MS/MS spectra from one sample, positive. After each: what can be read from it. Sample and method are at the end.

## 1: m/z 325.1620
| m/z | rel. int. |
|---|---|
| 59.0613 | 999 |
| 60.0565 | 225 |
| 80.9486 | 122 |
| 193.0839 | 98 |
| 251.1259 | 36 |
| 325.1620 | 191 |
Small ions: 59.0613 C2H7N2+. Formula candidates: C13H21N6O4+ 0.17. RT = 0.8 min

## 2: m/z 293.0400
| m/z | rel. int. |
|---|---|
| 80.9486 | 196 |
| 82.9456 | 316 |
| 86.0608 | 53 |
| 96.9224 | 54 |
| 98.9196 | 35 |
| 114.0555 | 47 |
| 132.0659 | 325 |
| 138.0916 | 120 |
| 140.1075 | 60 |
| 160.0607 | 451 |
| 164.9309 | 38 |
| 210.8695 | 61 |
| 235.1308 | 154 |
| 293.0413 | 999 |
Small ions: 114.0555 C5H8NO2+, 86.0608 C4H8NO+. RT = 0.8 min

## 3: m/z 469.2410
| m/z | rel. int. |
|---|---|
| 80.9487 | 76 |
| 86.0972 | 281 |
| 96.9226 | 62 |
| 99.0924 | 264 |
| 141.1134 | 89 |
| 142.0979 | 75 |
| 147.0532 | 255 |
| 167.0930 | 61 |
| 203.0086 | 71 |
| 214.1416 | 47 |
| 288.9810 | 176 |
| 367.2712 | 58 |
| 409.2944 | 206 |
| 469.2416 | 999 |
Small ions: 142.0979 C6H12N3O+, 99.0924 C5H11N2+, 86.0972 C5H12N+. RT = 0.8 min

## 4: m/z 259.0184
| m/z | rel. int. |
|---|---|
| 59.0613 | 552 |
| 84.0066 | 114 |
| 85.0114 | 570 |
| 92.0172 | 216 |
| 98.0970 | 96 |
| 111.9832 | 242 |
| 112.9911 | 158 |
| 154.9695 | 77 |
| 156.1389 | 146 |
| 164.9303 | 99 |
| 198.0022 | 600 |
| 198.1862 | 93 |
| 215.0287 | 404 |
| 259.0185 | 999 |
Likely formula C7H12N2O3S2 ([M+Na]+, ion C7H12N2NaO3S2+). RT = 0.8 min.
Chance of each structure for C7H12N2O3S2 [M+Na]+: 12% NC(=O)CSSCC=CCOC(N)=O (in silico); 88% not listed
Fragment ions: 259.0185 C7H12N2NaO3S2+ (precursor); 215.0287 C6H12N2NaOS2+; 198.0022 C6H9NNaOS2+; 111.9832 C2H3NNaOS+; 98.0970 C6H12N+; 92.0172 C2H6NOS+; 85.0114 C4H5S+; 84.0066 CH3NNaO2+; 59.0613 C2H7N2+

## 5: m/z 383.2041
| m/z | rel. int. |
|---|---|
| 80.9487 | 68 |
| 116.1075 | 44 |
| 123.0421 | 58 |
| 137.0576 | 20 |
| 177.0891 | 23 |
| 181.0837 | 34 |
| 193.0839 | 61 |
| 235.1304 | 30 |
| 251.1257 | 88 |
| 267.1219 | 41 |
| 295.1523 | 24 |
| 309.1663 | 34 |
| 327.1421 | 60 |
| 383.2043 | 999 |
Tentatively Tributyl citrate, CCCCOC(=O)CC(O)(CC(=O)OCCCC)C(=O)OCCCC (C18H32O7, [M+Na]+). RT = 0.8 min.
Chance of each structure for C18H32O7 [M+Na]+: 58% Tributyl citrate, CCCCOC(=O)CC(O)(CC(=O)OCCCC)C(=O)OCCCC; 9% tris(2-methylpropyl) 2-hydroxypropane-1,2,3-tricarboxylate, CC(C)COC(=O)CC(O)(CC(=O)OCC(C)C)C(=O)OCC(C)C; 8% dibutyl 2-(1-butylperoxyethenyl)-2-hydroxybutanedioate, C=C(OOCCCC)C(O)(CC(=O)OCCCC)C(=O)OCCCC; 3% triethyl 3-ethyl-4-hydroxyheptane-2,3,4-tricarboxylate, CCOC(=O)C(CC)C(O)(C(=O)OCC)C(CC)(CC)C(=O)OCC; 22% not listed
Fragment ions: 383.2043 C18H32NaO7+ (precursor); 327.1421 C14H24NaO7+; 295.1523 C14H24NaO5+; 267.1219 C12H20NaO5+; 251.1257 C12H20NaO4+; 193.0839 C9H14NaO3+; 181.0837 C8H14NaO3+; 177.0891 C9H14NaO2+; 137.0576 C6H10NaO2+; 123.0421 C5H8NaO2+

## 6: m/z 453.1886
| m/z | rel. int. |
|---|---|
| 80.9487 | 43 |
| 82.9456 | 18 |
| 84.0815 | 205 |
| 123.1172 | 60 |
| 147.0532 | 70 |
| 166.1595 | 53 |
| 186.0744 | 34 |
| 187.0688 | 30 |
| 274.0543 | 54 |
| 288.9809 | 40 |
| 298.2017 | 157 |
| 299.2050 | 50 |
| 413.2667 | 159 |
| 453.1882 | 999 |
Small ions: 166.1595 C11H20N+, 123.1172 C9H15+, 84.0815 C5H10N+. RT = 0.8 min

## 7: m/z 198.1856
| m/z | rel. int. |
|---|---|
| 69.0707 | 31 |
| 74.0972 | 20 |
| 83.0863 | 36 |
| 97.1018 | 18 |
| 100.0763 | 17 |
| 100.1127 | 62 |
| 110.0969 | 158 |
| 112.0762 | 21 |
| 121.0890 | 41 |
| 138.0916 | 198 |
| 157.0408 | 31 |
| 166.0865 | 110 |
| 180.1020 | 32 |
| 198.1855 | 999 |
Tentative composition C12H24NO+. RT = 0.8 min

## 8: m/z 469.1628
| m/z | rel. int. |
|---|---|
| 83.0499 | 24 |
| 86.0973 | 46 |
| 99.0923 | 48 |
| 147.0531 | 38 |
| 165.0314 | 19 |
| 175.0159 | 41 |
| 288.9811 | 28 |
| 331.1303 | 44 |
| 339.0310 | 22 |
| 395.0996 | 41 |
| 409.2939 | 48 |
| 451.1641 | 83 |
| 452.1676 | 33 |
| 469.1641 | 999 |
Small ions: 99.0923 C5H11N2+, 86.0973 C5H12N+, 83.0499 C5H7O+. RT = 0.8 min

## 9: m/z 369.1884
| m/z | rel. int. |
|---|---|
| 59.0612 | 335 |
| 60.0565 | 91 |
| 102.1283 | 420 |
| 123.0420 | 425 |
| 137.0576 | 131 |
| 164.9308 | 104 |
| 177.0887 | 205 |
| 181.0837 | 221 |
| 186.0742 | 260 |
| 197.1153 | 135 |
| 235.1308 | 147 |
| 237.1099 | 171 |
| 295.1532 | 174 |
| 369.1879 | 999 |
Small ions: 102.1283 C6H16N+, 59.0612 C2H7N2+. Formula candidates: C15H25N6O5+ 0.23. RT = 0.8 min

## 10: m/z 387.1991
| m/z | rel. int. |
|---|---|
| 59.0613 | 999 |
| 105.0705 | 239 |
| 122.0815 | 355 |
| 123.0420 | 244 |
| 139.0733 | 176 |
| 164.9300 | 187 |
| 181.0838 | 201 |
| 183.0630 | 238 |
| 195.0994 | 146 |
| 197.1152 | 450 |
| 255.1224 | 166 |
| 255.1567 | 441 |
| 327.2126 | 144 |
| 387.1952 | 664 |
Neutral losses: C5H8O4 to 255.1567. Small ions: 122.0815 C4H12NO3+, 105.0705 C8H9+, 59.0613 C2H7N2+. Formula candidates: C15H27N6O6+ 0.20. RT = 0.8 min

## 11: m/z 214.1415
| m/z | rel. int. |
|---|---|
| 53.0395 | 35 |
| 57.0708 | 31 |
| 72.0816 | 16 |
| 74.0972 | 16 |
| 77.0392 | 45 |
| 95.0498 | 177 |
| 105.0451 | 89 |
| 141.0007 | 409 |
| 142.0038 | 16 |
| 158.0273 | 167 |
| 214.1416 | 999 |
Ion formula C9H21NNaO3+; adduct and structure open. This ion alone may not settle the call. RT = 0.8 min

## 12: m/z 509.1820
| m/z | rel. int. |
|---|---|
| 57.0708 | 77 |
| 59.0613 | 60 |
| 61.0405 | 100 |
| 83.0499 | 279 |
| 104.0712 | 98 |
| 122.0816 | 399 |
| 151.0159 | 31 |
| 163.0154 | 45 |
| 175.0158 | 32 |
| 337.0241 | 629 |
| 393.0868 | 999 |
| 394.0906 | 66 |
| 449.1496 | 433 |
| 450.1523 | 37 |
Small ions: 122.0816 C4H12NO3+, 104.0712 C4H10NO2+, 83.0499 C5H7O+. RT = 0.9 min

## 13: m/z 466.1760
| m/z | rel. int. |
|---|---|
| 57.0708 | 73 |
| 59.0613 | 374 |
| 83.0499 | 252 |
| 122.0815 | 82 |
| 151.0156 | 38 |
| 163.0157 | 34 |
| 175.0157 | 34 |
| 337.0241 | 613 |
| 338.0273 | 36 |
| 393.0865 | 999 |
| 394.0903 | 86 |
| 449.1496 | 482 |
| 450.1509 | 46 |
Small ions: 122.0815 C4H12NO3+, 83.0499 C5H7O+. RT = 0.9 min

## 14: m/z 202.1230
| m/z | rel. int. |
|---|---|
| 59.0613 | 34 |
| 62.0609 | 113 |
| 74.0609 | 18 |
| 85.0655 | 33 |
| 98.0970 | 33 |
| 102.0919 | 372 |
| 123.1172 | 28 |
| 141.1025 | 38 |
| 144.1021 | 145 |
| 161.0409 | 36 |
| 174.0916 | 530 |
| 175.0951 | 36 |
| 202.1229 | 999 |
Likely formula C13H15NO ([M+H]+, ion C13H16NO+). Class: Quinolines and derivatives. RT = 0.9 min.
Chance of each structure for C13H15NO [M+H]+: 46% 6-ethoxy-2,4-dimethylquinoline, CCOc1ccc2nc(C)cc(C)c2c1; 54% not listed
Fragment ions: 202.1229 C13H16NO+ (precursor); 174.0916 C11H12NO+; 102.0919 C5H12NO+; 98.0970 C6H12N+; 85.0655 C5H9O+; 62.0609 C2H8NO+

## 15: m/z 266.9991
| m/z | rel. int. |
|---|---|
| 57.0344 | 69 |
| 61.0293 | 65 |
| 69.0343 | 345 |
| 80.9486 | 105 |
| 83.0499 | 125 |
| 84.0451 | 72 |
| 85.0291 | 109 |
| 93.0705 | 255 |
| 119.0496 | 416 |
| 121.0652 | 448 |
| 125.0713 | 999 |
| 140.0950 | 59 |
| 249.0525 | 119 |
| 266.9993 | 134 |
Small ions: 61.0293 C2H5O2+. RT = 0.9 min

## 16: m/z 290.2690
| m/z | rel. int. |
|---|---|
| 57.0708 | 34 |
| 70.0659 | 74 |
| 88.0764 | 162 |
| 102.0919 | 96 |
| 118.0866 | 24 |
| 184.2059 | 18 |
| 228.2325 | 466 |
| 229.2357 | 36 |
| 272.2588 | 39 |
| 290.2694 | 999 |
[M+H]+ of C16H35NO3; probably 2-[decyl-[2-(2-hydroxyethoxy)ethyl]amino]ethanol, CCCCCCCCCCN(CCO)CCOCCO or a near isomer. RT = 0.9 min.
Chance of each structure for C16H35NO3 [M+H]+: 71% 2-[decyl-[2-(2-hydroxyethoxy)ethyl]amino]ethanol, CCCCCCCCCCN(CCO)CCOCCO; 29% not listed
Fragment ions: 290.2694 C16H36NO3+ (precursor); 228.2325 C14H30NO+; 118.0866 C5H12NO2+; 102.0919 C5H12NO+; 88.0764 C4H10NO+; 70.0659 C4H8N+; 57.0708 C4H9+

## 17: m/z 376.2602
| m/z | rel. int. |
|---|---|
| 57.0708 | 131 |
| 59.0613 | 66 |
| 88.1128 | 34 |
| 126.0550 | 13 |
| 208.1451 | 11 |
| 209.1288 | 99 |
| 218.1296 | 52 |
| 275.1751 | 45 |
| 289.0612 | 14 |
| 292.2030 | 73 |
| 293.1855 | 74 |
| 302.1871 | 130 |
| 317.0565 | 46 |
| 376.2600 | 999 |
[M+H]+ of C21H33N3O3, probably CC(C)(C)C(=O)Nc1cc(NC(=O)C(C)(C)C)cc(NC(=O)C(C)(C)C)c1. Class: Benzene and substituted derivatives. RT = 0.9 min.
Chance of each structure for C21H33N3O3 [M+H]+: 73% CC(C)(C)C(=O)Nc1cc(NC(=O)C(C)(C)C)cc(NC(=O)C(C)(C)C)c1; 27% not listed
Fragment ions: 376.2600 C21H34N3O3+ (precursor); 302.1871 C17H24N3O2+; 292.2030 C16H26N3O2+ (*Nc1cc(NC(=O)C(C)(C)C)cc(NC(=O)C(C)(C)C)c1); 218.1296 C12H16N3O+; 209.1288 C11H17N2O2+; 208.1451 C11H18N3O+; 126.0550 C6H8NO2+; 88.1128 C5H14N+; 59.0613 C2H7N2+; 57.0708 C4H9+ (*C(C)(C)C)

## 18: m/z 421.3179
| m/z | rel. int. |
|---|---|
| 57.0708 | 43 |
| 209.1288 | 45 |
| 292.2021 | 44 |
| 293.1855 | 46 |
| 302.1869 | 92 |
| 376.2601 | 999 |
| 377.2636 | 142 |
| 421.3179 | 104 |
Formula candidates: C23H41N4O3+ 0.33. RT = 0.9 min

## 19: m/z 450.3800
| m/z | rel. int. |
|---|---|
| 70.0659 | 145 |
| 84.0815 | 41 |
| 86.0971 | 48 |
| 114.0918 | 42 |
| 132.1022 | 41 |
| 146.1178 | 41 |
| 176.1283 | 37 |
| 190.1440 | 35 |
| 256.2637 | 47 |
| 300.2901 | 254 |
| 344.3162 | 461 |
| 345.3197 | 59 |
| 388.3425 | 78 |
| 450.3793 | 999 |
Ion formula C24H52NO6+; adduct and structure open. RT = 1.0 min

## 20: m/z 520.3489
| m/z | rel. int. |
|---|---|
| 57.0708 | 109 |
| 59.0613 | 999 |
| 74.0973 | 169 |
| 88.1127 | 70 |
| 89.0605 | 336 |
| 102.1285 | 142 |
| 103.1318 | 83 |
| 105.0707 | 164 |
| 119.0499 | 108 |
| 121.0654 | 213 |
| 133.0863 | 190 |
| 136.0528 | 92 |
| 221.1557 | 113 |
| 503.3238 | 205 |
Neutral losses: NH3 to 503.3238. Small ions: 133.0863 C6H13O3+, 121.0654 C8H9O+, 105.0707 C8H9+, 102.1285 C6H16N+, 89.0605 C4H9O2+, 88.1127 C5H14N+, 74.0973 C4H12N+. RT = 1.0 min

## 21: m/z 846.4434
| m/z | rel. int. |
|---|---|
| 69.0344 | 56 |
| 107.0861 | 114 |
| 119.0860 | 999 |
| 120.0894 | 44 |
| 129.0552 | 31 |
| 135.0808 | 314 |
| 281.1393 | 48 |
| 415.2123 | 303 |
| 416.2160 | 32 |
Tentative composition C48H64NO12+. This ion alone may not settle the call. RT = 1.0 min.
Fragment ions: 415.2123 C24H31O6+; 281.1393 C15H21O5+; 135.0808 C9H11O+; 119.0860 C9H11+; 107.0861 C8H11+; 69.0344 C4H5O+

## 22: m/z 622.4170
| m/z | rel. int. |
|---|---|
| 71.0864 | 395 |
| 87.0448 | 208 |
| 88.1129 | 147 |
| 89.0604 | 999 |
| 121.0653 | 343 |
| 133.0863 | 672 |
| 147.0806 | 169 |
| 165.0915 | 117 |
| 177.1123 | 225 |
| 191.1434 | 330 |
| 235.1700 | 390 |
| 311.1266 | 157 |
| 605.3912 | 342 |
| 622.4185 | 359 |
Likely formula C31H56O11 ([M+NH4]+, ion C31H60NO11+). RT = 1.0 min.
Chance of each structure for C31H56O11 [M+NH4]+: 15% CCC(C)(C)c1ccc(OCCOCCOCCOCCOCCOCCOCCOCCOCCOCCO)cc1 (in silico); 85% not listed
Fragment ions: 622.4185 C31H60NO11+ (precursor); 605.3912 C31H57O11+; 235.1700 C15H23O2+; 191.1434 C13H19O+; 177.1123 C8H17O4+; 165.0915 C10H13O2+; 147.0806 C10H11O+; 133.0863 C6H13O3+; 121.0653 C8H9O+; 89.0604 C4H9O2+; 87.0448 C4H7O2+; 71.0864 C5H11+

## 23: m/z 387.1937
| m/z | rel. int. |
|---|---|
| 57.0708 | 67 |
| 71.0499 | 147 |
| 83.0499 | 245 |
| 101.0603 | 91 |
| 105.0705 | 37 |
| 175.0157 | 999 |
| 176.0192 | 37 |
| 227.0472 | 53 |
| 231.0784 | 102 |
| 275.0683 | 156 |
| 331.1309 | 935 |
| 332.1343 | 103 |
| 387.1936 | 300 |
Tentative composition C21H27N2O5+. RT = 1.0 min.
Fragment ions: 387.1936 C21H27N2O5+ (precursor); 331.1309 C17H19N2O5+; 275.0683 C13H11N2O5+; 231.0784 C12H11N2O3+; 227.0472 C12H7N2O3+; 101.0603 C5H9O2+; 83.0499 C5H7O+; 71.0499 C4H7O+; 57.0708 C4H9+

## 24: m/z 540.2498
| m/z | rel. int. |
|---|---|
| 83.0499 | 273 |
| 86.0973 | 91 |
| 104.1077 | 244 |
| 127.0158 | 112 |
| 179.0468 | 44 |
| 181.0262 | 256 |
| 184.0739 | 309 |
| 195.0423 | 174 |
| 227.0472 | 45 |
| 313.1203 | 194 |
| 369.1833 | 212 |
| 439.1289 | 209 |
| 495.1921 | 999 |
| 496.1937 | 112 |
Small ions: 104.1077 C5H14NO+, 86.0973 C5H12N+, 83.0499 C5H7O+. RT = 1.0 min

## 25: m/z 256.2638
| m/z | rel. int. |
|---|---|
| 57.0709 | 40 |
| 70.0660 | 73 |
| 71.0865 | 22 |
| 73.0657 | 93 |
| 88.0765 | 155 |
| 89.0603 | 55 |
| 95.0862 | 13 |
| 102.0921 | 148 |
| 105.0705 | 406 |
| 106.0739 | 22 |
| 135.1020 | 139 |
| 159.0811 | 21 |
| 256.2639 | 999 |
Ion formula C16H34NO+; adduct and structure open. RT = 1.0 min

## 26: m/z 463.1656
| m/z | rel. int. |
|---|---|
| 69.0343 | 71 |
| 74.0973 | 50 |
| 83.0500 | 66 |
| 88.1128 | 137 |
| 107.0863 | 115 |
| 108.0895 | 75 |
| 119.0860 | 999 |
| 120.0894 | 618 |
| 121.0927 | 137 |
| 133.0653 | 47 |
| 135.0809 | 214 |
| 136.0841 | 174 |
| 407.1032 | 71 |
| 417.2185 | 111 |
Tentative composition C20H33O8P2+. This scan alone may not settle the call. RT = 1.0 min.
Chance of each structure for C20H32O8P2 [M+H]+: 10% COP1(=O)OCC2(CO1)COP(=O)(Oc1ccc(C(C)(C)C)cc1C(C)(C)C)OC2 (in silico); 90% not listed
Fragment ions: 407.1032 C16H25O8P2+; 135.0809 C9H11O+; 133.0653 C9H9O+; 119.0860 C9H11+; 107.0863 C8H11+; 83.0500 C5H7O+; 69.0343 C4H5O+

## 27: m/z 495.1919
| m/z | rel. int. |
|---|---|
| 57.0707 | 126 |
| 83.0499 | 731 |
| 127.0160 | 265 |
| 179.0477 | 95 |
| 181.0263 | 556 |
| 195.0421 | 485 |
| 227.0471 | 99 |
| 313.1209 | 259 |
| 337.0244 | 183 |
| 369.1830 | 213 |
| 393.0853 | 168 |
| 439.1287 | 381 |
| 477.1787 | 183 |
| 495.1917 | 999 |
Small ions: 83.0499 C5H7O+, 57.0707 C4H9+. RT = 1.0 min

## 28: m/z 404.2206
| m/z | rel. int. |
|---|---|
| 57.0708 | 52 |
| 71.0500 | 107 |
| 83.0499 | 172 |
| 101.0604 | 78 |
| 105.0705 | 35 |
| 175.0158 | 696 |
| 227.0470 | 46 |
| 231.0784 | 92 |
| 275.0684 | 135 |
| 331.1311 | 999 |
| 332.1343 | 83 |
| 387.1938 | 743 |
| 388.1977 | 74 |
Reads as metal adduct ion. RT = 1.0 min

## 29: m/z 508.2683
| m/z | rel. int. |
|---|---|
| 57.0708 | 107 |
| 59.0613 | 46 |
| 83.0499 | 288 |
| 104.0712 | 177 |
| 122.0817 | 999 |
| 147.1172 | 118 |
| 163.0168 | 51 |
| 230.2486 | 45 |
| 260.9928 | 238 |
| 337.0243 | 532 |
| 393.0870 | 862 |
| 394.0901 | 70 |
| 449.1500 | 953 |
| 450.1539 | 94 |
Small ions: 147.1172 C11H15+, 122.0817 C4H12NO3+, 104.0712 C4H10NO2+, 83.0499 C5H7O+. RT = 1.0 min

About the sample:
Source: Homo sapiens
Study design: Plasma lipidomics to find lipid biomarkers for non-invasive diagnosis of malignant brain gliomas versus healthy controls. Untargeted LC-MS discovery cohort was analysed, with pooled plasma QC samples run throughout.
Method: positive mode (ESI+)
Material: plasma
Extract: chloroform/methanol (2:1)
Dataset: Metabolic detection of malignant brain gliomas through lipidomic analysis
